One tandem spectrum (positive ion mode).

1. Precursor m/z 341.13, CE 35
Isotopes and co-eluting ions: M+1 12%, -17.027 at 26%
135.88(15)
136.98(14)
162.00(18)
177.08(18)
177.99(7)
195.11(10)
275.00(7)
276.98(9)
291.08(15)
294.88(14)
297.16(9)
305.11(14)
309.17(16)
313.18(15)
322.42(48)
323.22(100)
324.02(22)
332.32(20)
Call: Ion formula probably C15H21N2O7+. This spectrum alone may not be enough to confirm it. tR 41.2 min.

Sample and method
The study covers: Daucus carota, Capsicum annuum, Malus pumila, Brassica oleracea var. italica
Instrument: LTQ-FT (Thermo Fisher Scientific)
Sample: tissue: stalk and floret; organism: Brassica oleracea var. italica; isolate: KDRI2022_SE62_KP002
Study: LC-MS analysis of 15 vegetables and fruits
